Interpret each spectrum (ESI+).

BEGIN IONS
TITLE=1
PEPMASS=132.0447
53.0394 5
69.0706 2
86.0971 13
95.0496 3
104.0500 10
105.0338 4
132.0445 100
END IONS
Likely formula C8H5NO ([M+H]+, ion C8H6NO+). Retention 291 s.

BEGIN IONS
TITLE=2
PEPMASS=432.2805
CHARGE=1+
87.0446 4 C4H7O2+
89.0603 100 C4H9O2+ from *CCOCCO
133.0861 27 C6H13O3+ from *CCOCCOCCO
177.1125 5 C8H17O4+ from *CCOCCOCCOCCO
243.0750 2
415.2542 50 C18H39O10+ (loss of NH3)
432.2809 46 precursor
END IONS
[M+NH4]+ of C18H38O10, probably Nonaethylene glycol, OCCOCCOCCOCCOCCOCCOCCOCCOCCO. Class: Organooxygen compounds. Retention 292 s.
Candidates for C18H38O10 [M+NH4]+, with the chance of each: Nonaethylene glycol, OCCOCCOCCOCCOCCOCCOCCOCCOCCO: 87% | not listed: 13%

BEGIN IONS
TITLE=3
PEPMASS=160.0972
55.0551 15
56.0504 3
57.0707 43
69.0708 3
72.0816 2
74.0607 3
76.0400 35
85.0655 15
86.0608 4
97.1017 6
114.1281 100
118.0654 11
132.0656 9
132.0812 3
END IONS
Likely formula C7H13NO3 ([M+H]+, ion C7H14NO3+). Some main peaks are unassigned, so the spectrum may be mixed. Retention 294 s.

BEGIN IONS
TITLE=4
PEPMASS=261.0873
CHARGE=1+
67.8844 11
67.8879 5
74.0243 16 C2H4NO2+ (loss of C11H9NO2)
86.0969 8
118.0660 4
142.0651 15 C10H8N+ (loss of C3H5NO4)
145.0762 31 C9H9N2+ (loss of C4H4O4)
170.0602 83 C11H8NO+ (loss of C2H5NO3)
188.0707 100 C11H10NO2+ (loss of C2H3NO2)
END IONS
[M+H]+ of C13H12N2O4, probably O=C(O)C1Cc2c([nH]c3ccccc23)C(C(=O)O)N1. Retention 296 s.
Candidates for C13H12N2O4 [M+H]+, with the chance of each: O=C(O)C1Cc2c([nH]c3ccccc23)C(C(=O)O)N1: 73% | not listed: 27%

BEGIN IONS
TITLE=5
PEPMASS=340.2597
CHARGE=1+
69.0707 25 C5H9+
72.9488 3
79.0550 4 C6H7+
79.8951 3
83.9890 3
96.0813 54 C6H10N+
102.1058 4
103.0357 3
113.1078 24 C6H13N2+
114.0918 50 C6H12NO+
209.1651 39 C12H21N2O+ (loss of C6H13NO2)
227.1752 15
322.2489 43
340.2595 100 precursor
END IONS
[M+H]+ of C18H33N3O3, probably O=C1CCCCCNC(=O)CCCCCNC(=O)CCCCCN1. Class: Lactams. Retention 296 s.
Candidates for C18H33N3O3 [M+H]+, with the chance of each: O=C1CCCCCNC(=O)CCCCCNC(=O)CCCCCN1: 75% | not listed: 25%

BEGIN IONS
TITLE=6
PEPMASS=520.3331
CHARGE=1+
69.0458 9
87.0445 9 C4H7O2+
89.0603 100 C4H9O2+
107.0703 7 C4H11O3+
133.0860 24 C6H13O3+
144.9411 7
184.0737 7
325.1324 7
336.7967 7
415.1513 7
503.3053 27
520.3327 86 precursor
END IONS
Tentatively undecaethylene glycol, OCCOCCOCCOCCOCCOCCOCCOCCOCCOCCOCCO (C22H46O12, [M+NH4]+). Class: Organooxygen compounds. Retention 299 s.
Candidates for C22H46O12 [M+NH4]+, with the chance of each: undecaethylene glycol, OCCOCCOCCOCCOCCOCCOCCOCCOCCOCCOCCO: 57% | not listed: 43%

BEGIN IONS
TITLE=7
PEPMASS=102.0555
56.0503 13 C3H6N+ (loss of CH2O2)
56.9656 13
57.0343 19 C3H5O+ (loss of CH3NO)
57.0706 5
58.0660 4
60.0451 9 C2H6NO+ (loss of C2H2O)
61.0292 4 C2H5O2+ (loss of C2H3N)
61.0405 17
74.0607 16 C3H8NO+ (loss of CO)
84.0450 11 C4H6NO+ (loss of H2O)
85.0290 100 C4H5O2+ (loss of NH3)
102.0555 19 precursor
END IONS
Likely formula C4H7NO2 ([M+H]+, ion C4H8NO2+). Retention 301 s.
Candidates for C4H7NO2 [M+H]+, with the chance of each: Acetoacetamide, CC(=O)CC(N)=O: 27% | not listed: 73%

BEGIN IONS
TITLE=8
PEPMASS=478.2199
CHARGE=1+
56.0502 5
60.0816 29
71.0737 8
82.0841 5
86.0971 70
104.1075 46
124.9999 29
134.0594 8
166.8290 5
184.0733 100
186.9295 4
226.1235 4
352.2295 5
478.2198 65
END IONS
By mass alone: 104.1075 C5H14NO+, 86.0971 C5H12N+, 60.0816 C3H10N+, 56.0502 C3H6N+. Formula candidates: C26H33NNaO6+ (score 0.26, explains 84%). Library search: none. Retention 302 s.

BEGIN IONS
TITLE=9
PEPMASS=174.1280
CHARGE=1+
86.0971 100 C5H12N+ (loss of C7H4)
118.0655 2
128.1072 15
132.0446 2
132.0811 4 C9H10N+ (loss of C3H6)
132.1021 19
146.0602 23
174.1278 18 precursor
END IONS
The ion is C12H16N+. This scan alone may not settle the call. Retention 310 s.
Candidates for C12H15N [M+H]+, with the chance of each: 2,2,4-Trimethyl-1,2-dihydroquinoline, CC1=CC(C)(C)Nc2ccccc21: 15% | not listed: 85%

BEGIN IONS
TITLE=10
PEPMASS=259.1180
55.0187 100 C3H3O+
67.0550 11 C5H7+ (loss of C7H12O6)
71.0499 35 C4H7O+ (loss of C8H12O5)
81.0342 8 C5H5O+ (loss of C7H14O5)
83.0134 14 C4H3O2+ (loss of C8H16O4)
84.0216 4
93.0706 4 C7H9+ (loss of C5H10O6)
95.0862 34 C7H11+ (loss of C5H8O6)
99.0448 5 C5H7O2+ (loss of C7H12O4)
123.0804 5 C8H11O+ (loss of C4H8O5)
141.0912 42 C8H13O2+ (loss of C4H6O4)
151.0760 4 C9H11O2+ (loss of C3H8O4)
169.0862 12 C9H13O3+ (loss of C3H6O3)
230.2900 5
END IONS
Tentative composition C12H19O6+. Retention 310 s.

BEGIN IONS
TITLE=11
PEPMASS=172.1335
55.0551 12 C4H7+ (loss of C5H11NO2)
67.0550 100 C5H7+ (loss of C4H11NO2)
71.9301 9
72.0452 11
81.0706 11 C6H9+ (loss of C3H9NO2)
83.0863 8 C6H11+ (loss of C3H7NO2)
89.9405 8
95.0862 9 C7H11+ (loss of C2H7NO2)
107.9510 13
109.1015 92 C8H13+ (loss of CH5NO2)
125.9614 15
130.9666 27
148.9770 35
155.1071 11 C9H15O2+ (loss of NH3)
END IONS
Likely formula C9H14O2 ([M+NH4]+, ion C9H18NO2+). Retention 315 s.

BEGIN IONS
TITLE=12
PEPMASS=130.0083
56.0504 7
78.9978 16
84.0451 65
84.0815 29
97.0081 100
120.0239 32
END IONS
Probably not a sample metabolite as such: aluminium adduct ion, AlC3H5NO3+. Retention 316 s.

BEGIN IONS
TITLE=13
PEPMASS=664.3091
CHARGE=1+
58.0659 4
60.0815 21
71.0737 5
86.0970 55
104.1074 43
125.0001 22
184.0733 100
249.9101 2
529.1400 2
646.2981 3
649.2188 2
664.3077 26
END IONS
Formula candidates: C35H47NNaO10+ (score 0.58, explains 86%); C32H51KNO11+ (score 0.11, explains 86%). Top candidate: [M+Na]+ of C35H47NO10. If C35H47NNaO10+: assigned ions: 184.0733 C10H11NNaO+, 104.1074 C5H14NO+, 86.0970 C5H12N+, 60.0815 C3H10N+, 58.0659 C3H8N+. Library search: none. Retention 324 s.

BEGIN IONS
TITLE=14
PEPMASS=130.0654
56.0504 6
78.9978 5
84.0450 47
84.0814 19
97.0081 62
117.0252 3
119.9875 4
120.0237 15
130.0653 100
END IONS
Tentative composition C9H8N+. Possibly formed in the source. Some main peaks are unassigned, so the spectrum may be mixed. Retention 324 s.

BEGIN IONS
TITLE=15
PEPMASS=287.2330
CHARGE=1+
57.0707 22 C4H9+ from *CCCC
58.0660 4
109.1016 2
127.1119 11 C8H15O+ from *C(=O)CCCCCCC
184.1696 100 C11H22NO+ from *CCCNC(=O)CCCCCCC
287.2322 5 precursor
END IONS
[M+H]+ of C15H30N2O3, probably carboxymethyl-dimethyl-[3-(octanoylamino)propyl]azanium, CCCCCCCC(=O)NCCC[N+](C)(C)CC(=O)[O-]. Class: Carboxylic acids and derivatives. Retention 328 s.
Candidates for C15H30N2O3 [M+H]+, with the chance of each: carboxymethyl-dimethyl-[3-(octanoylamino)propyl]azanium, CCCCCCCC(=O)NCCC[N+](C)(C)CC(=O)[O-]: 72% | not listed: 28%

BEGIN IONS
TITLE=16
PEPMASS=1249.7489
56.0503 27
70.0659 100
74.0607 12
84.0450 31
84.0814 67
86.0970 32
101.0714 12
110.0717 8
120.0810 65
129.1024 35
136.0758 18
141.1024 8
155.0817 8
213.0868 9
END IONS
By mass alone: 120.0810 C8H10N+, 110.0717 C5H8N3+, 101.0714 C4H9N2O+, 86.0970 C5H12N+, 84.0814 C5H10N+, 84.0450 C4H6NO+, 74.0607 C3H8NO+, 70.0659 C4H8N+, 56.0503 C3H6N+. No confident formula. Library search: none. Retention 329 s.

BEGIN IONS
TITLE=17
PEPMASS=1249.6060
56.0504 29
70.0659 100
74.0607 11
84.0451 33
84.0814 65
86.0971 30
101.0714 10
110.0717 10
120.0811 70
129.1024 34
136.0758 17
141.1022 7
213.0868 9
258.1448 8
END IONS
By mass alone: 120.0811 C8H10N+, 110.0717 C5H8N3+, 101.0714 C4H9N2O+, 86.0971 C5H12N+, 84.0814 C5H10N+, 84.0451 C4H6NO+, 74.0607 C3H8NO+, 70.0659 C4H8N+, 56.0504 C3H6N+. No confident formula. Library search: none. Retention 329 s.

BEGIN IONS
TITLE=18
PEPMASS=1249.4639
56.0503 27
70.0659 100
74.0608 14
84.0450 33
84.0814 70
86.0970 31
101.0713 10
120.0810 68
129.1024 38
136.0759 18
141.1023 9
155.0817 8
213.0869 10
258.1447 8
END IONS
By mass alone: 120.0810 C8H10N+, 101.0713 C4H9N2O+, 86.0970 C5H12N+, 84.0814 C5H10N+, 84.0450 C4H6NO+, 74.0608 C3H8NO+, 70.0659 C4H8N+, 56.0503 C3H6N+. No confident formula. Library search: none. Retention 330 s.

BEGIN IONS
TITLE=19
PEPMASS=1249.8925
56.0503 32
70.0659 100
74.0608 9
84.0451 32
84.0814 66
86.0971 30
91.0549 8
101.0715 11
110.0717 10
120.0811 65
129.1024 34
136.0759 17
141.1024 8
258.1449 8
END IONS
By mass alone: 129.1024 C6H13N2O+, 120.0811 C8H10N+, 110.0717 C5H8N3+, 101.0715 C4H9N2O+, 91.0549 C7H7+, 86.0971 C5H12N+, 84.0814 C5H10N+, 84.0451 C4H6NO+, 74.0608 C3H8NO+, 70.0659 C4H8N+, 56.0503 C3H6N+. No confident formula. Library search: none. Retention 330 s.

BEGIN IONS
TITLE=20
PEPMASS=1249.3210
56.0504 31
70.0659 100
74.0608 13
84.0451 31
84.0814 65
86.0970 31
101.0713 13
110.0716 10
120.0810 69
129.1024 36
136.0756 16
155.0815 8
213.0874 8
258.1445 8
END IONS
By mass alone: 129.1024 C6H13N2O+, 120.0810 C8H10N+, 110.0716 C5H8N3+, 101.0713 C4H9N2O+, 86.0970 C5H12N+, 84.0814 C5H10N+, 84.0451 C4H6NO+, 74.0608 C3H8NO+, 70.0659 C4H8N+, 56.0504 C3H6N+. No confident formula. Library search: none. Retention 330 s.

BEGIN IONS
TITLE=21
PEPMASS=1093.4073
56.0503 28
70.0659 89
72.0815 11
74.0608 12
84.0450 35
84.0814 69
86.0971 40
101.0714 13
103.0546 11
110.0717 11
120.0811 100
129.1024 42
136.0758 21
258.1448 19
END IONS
By mass alone: 120.0811 C8H10N+, 110.0717 C5H8N3+, 103.0546 C8H7+, 101.0714 C4H9N2O+, 86.0971 C5H12N+, 84.0814 C5H10N+, 84.0450 C4H6NO+, 74.0608 C3H8NO+, 72.0815 C4H10N+, 70.0659 C4H8N+, 56.0503 C3H6N+. No confident formula. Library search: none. Retention 334 s.

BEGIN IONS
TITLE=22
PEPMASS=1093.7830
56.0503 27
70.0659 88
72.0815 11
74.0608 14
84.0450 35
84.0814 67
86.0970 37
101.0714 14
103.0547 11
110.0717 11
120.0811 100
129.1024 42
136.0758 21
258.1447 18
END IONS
By mass alone: 120.0811 C8H10N+, 110.0717 C5H8N3+, 103.0547 C8H7+, 101.0714 C4H9N2O+, 86.0970 C5H12N+, 84.0814 C5H10N+, 84.0450 C4H6NO+, 74.0608 C3H8NO+, 72.0815 C4H10N+, 70.0659 C4H8N+, 56.0503 C3H6N+. No confident formula. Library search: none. Retention 334 s.

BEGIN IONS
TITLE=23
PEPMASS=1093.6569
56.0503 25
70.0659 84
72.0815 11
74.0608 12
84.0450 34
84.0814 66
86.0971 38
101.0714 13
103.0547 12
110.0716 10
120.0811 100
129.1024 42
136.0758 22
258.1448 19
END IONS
By mass alone: 120.0811 C8H10N+, 110.0716 C5H8N3+, 103.0547 C8H7+, 101.0714 C4H9N2O+, 86.0971 C5H12N+, 84.0814 C5H10N+, 84.0450 C4H6NO+, 74.0608 C3H8NO+, 72.0815 C4H10N+, 70.0659 C4H8N+, 56.0503 C3H6N+. No confident formula. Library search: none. Retention 334 s.

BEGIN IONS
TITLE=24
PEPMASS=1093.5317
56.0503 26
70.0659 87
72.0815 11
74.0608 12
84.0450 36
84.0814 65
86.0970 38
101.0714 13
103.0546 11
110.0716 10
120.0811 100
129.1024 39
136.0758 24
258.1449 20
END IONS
By mass alone: 120.0811 C8H10N+, 110.0716 C5H8N3+, 103.0546 C8H7+, 101.0714 C4H9N2O+, 86.0970 C5H12N+, 84.0814 C5H10N+, 84.0450 C4H6NO+, 74.0608 C3H8NO+, 72.0815 C4H10N+, 70.0659 C4H8N+, 56.0503 C3H6N+. No confident formula. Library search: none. Retention 334 s.

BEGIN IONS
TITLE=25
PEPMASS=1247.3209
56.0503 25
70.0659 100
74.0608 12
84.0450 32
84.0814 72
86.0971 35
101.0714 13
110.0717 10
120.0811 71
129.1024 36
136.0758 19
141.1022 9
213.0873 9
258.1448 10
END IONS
By mass alone: 129.1024 C6H13N2O+, 120.0811 C8H10N+, 110.0717 C5H8N3+, 101.0714 C4H9N2O+, 86.0971 C5H12N+, 84.0814 C5H10N+, 84.0450 C4H6NO+, 74.0608 C3H8NO+, 70.0659 C4H8N+, 56.0503 C3H6N+. No confident formula. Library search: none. Retention 336 s.

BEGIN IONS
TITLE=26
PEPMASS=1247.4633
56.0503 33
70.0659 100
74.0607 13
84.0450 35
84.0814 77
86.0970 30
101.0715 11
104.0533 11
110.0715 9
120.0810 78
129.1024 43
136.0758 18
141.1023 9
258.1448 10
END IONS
By mass alone: 120.0810 C8H10N+, 110.0715 C5H8N3+, 101.0715 C4H9N2O+, 86.0970 C5H12N+, 84.0814 C5H10N+, 84.0450 C4H6NO+, 74.0607 C3H8NO+, 70.0659 C4H8N+, 56.0503 C3H6N+. No confident formula. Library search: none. Retention 336 s.

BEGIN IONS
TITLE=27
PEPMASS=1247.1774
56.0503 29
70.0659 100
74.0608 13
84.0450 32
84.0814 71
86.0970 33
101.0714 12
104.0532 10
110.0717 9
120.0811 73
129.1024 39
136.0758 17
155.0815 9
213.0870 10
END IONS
By mass alone: 120.0811 C8H10N+, 110.0717 C5H8N3+, 101.0714 C4H9N2O+, 86.0970 C5H12N+, 84.0814 C5H10N+, 84.0450 C4H6NO+, 74.0608 C3H8NO+, 70.0659 C4H8N+, 56.0503 C3H6N+. No confident formula. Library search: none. Retention 337 s.

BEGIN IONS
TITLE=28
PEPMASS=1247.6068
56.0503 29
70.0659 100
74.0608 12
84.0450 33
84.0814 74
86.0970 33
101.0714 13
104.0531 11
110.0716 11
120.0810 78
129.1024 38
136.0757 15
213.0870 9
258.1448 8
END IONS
By mass alone: 120.0810 C8H10N+, 110.0716 C5H8N3+, 101.0714 C4H9N2O+, 86.0970 C5H12N+, 84.0814 C5H10N+, 84.0450 C4H6NO+, 74.0608 C3H8NO+, 70.0659 C4H8N+, 56.0503 C3H6N+. No confident formula. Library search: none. Retention 337 s.

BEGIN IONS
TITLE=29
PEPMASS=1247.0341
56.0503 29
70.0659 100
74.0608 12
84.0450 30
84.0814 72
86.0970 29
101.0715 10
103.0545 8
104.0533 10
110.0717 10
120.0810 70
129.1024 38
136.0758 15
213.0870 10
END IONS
By mass alone: 120.0810 C8H10N+, 110.0717 C5H8N3+, 103.0545 C8H7+, 101.0715 C4H9N2O+, 86.0970 C5H12N+, 84.0814 C5H10N+, 84.0450 C4H6NO+, 74.0608 C3H8NO+, 70.0659 C4H8N+, 56.0503 C3H6N+. No confident formula. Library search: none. Retention 337 s.

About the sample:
Organism or sample type: Mus musculus domesticus
Instrument: Q Exactive
Study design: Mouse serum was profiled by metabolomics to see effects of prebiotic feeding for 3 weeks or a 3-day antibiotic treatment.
Material: serum
Title: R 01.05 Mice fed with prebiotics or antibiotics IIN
